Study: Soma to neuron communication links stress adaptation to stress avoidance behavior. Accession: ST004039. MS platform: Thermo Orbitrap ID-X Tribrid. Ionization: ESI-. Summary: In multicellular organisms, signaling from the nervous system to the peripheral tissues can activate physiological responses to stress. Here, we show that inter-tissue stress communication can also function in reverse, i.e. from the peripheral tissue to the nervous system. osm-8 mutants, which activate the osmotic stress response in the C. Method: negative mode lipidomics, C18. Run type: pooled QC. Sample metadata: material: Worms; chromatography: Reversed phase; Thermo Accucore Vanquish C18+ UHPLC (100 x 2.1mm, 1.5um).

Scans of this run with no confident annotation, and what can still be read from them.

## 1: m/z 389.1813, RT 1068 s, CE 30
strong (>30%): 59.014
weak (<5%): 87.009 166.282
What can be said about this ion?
Ion formula probably C18H29O9-. The spectrum may be mixed.
Assigned peaks: m/z 59.014 C2H3O2-

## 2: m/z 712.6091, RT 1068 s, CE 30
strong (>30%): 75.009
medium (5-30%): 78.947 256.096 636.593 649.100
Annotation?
Ion formula probably C42H82NO7-. This ion alone may not settle the call.
Assigned peaks: m/z 75.009 C2H3O3-; m/z 636.593 C40H78NO4- (C2H4O3 lost)

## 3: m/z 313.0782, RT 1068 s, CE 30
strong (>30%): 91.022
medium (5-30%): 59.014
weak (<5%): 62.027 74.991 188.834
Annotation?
Candidate ion formulas, none certain: C11H21O6S2- (score 0.84, explains 83%). The first would be C11H22O6S2 as [M-H]-. If C11H21O6S2-: assigned ions: 91.022 C3H7OS-, 74.991 C2H3OS-, 59.014 C2H3O2-.

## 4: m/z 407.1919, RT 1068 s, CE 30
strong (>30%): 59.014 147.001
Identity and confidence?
Ion formula probably C18H31O10-. A better scan would help confirm this.
Assigned peaks: m/z 59.014 C2H3O2-

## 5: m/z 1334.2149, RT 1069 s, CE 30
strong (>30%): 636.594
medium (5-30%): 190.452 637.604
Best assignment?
Ion formula probably C82H161N2O10-. This ion alone may not settle the call. Some main peaks are unassigned, so the spectrum may be mixed.

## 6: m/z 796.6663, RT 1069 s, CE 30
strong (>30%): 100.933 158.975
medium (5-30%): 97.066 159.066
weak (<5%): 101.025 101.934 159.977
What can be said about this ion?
Not annotated. The spectrum may be mixed.

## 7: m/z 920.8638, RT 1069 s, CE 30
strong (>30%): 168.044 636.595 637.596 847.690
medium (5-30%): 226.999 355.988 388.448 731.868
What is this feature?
Ion formula probably C58H114NO6-. A better scan would help confirm this.

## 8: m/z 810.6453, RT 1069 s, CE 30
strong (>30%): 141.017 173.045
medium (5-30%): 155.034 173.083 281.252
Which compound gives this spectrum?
Not annotated.

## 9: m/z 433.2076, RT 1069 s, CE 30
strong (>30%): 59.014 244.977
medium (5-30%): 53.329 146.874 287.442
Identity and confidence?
Ion formula probably C20H33O10-. Some main peaks are unassigned, so the spectrum may be mixed. The spectrum may be mixed.

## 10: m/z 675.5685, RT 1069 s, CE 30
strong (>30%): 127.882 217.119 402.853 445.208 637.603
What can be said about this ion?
Reads as inorganic or metal-containing ion.

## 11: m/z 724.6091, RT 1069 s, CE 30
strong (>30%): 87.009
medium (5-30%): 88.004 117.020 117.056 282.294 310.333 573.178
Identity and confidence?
Candidate ion formulas, none certain: C43H82NO7- (score 0.79, explains 68%). If C43H82NO7-: fragments: 117.056 C5H9O3-, 117.020 C4H5O4-, 88.004 C2H2NO3-, 87.009 C3H3O3-.

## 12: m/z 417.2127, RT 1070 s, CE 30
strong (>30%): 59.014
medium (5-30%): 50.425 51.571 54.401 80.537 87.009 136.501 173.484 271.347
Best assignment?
Ion formula C20H33O9-; adduct and structure open. The spectrum may be mixed.
Assigned peaks: m/z 59.014 C2H3O2-; m/z 87.009 C3H3O3-

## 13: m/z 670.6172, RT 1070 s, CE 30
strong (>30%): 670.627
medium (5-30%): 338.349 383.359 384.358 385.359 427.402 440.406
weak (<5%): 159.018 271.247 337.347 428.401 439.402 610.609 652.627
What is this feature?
Ion formula probably C41H82NO5-. What was isolated is the M+2 isotope of that ion. The spectrum may be mixed.

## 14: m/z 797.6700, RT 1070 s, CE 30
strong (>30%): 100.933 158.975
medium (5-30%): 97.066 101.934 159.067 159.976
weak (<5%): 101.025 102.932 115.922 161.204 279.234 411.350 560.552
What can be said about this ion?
No confident match or formula. The spectrum may be mixed.

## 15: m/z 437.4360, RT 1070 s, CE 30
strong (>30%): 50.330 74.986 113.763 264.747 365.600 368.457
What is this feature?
Ion formula probably C29H57O2-. A better scan would help confirm this. Some main peaks are unassigned, so the spectrum may be mixed.

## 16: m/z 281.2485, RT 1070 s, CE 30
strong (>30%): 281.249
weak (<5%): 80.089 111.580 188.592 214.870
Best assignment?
Ion formula probably C18H33O2-. A better scan would help confirm this.

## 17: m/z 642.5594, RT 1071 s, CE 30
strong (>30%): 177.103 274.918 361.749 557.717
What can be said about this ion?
Reads as inorganic or metal-containing ion.

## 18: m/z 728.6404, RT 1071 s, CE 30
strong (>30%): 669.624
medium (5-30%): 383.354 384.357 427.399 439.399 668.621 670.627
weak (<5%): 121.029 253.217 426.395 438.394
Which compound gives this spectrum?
Ion formula C43H86NO7-; adduct and structure open.

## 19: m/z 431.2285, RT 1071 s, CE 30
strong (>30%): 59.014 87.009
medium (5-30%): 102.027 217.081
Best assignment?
Ion formula C21H35O9-; adduct and structure open. A better scan would help confirm this.
Assigned peaks: m/z 59.014 C2H3O2-; m/z 87.009 C3H3O3-

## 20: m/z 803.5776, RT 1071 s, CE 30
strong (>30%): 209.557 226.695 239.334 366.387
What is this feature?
Ion formula probably C44H84O10P-. A better scan would help confirm this. Some main peaks are unassigned, so the spectrum may be mixed.

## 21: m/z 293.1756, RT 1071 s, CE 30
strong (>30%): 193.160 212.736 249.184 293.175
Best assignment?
Ion formula C17H25O4-; adduct and structure open. A better scan would help confirm this.

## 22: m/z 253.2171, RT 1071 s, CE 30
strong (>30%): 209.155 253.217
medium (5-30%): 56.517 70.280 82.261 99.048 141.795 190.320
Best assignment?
Ion formula C16H29O2-; adduct and structure open. A better scan would help confirm this.
